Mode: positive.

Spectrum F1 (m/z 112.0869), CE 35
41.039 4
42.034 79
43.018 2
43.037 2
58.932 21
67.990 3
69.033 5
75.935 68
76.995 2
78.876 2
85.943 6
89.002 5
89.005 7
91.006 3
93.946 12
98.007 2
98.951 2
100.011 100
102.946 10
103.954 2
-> Ion formula probably C5H10N3+. The call may need more than this one scan. Some main peaks are unassigned, so the spectrum may be mixed. Elutes at 712 s.

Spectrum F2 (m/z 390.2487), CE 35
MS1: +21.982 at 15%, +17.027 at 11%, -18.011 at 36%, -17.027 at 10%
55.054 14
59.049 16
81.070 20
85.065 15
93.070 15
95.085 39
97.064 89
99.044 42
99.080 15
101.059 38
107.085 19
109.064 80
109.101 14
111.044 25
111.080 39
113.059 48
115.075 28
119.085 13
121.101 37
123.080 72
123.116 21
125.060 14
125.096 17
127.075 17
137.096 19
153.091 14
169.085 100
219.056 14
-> Likely formula C19H32O7 ([M+NH4]+, ion C19H36NO7+). Elutes at 764 s.
Fragment ions: m/z 55.054 C4H7+; m/z 59.049 C3H7O+; m/z 81.070 C6H9+; m/z 85.065 C5H9O+; m/z 93.070 C7H9+; m/z 95.085 C7H11+; m/z 97.064 C6H9O+; m/z 99.044 C5H7O2+; m/z 99.080 C6H11O+; m/z 101.059 C5H9O2+; m/z 107.085 C8H11+; m/z 109.064 C7H9O+; m/z 109.101 C8H13+; m/z 111.044 C6H7O2+; m/z 111.080 C7H11O+; m/z 113.059 C6H9O2+; m/z 115.075 C6H11O2+; m/z 119.085 C9H11+; m/z 121.101 C9H13+; m/z 123.080 C8H11O+; m/z 123.116 C9H15+; m/z 125.060 C7H9O2+; m/z 125.096 C8H13O+; m/z 127.075 C7H11O2+; m/z 137.096 C9H13O+; m/z 153.091 C9H13O2+; m/z 169.085 C9H13O3+

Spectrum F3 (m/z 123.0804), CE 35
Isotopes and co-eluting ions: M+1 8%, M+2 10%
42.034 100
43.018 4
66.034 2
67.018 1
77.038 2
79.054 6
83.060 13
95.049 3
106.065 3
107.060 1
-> Ion formula C8H11O+; adduct and structure open. This scan alone may not settle the call. Some main peaks are unassigned, so the spectrum may be mixed. Elutes at 767 s.

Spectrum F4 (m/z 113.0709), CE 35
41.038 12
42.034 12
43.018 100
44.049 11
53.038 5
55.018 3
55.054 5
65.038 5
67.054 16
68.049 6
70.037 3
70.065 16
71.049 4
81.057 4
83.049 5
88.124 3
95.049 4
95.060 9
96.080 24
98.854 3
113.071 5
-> Likely formula C5H8N2O ([M+H]+, ion C5H9N2O+). Elutes at 776 s.
Possible structures for C5H8N2O [M+H]+ (probability): 4,5-dimethyl-1,3-oxazol-2-amine, Cc1nc(N)oc1C (0.08); CC(=O)CC1(C)N=N1 (in silico) (0.06); 1-(4,5-dihydro-1H-pyrazol-3-yl)ethanone, CC(=O)C1=NNCC1 (0.03); other (0.83)
Fragment ions: m/z 41.038 C3H5+; m/z 42.034 C2H4N+; m/z 43.018 C2H3O+; m/z 44.049 C2H6N+; m/z 53.038 C4H5+; m/z 55.054 C4H7+; m/z 68.049 C4H6N+; m/z 70.065 C4H8N+; m/z 71.049 C4H7O+; m/z 95.060 C5H7N2+; m/z 113.071 C5H9N2O+ precursor

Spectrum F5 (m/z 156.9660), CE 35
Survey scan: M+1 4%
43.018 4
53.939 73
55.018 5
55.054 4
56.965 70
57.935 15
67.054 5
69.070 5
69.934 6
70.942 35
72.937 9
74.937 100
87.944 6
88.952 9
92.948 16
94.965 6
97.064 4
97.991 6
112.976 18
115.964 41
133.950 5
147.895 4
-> Likely inorganic or metal-containing ion. Elutes at 893 s.

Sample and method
Species: Homo sapiens
Mass spectrometer: Thermo Orbitrap Fusion Lumos Tribrid
Sample metadata: time: day 28 after CAR T infusion; material: bone marrow serum; clinical group: leukemia, long-term responder to CD19 CAR T therapy; method: reversed-phase positive; treatment: CD19 CAR T cell therapy; sample source: Bone marrow serum
Data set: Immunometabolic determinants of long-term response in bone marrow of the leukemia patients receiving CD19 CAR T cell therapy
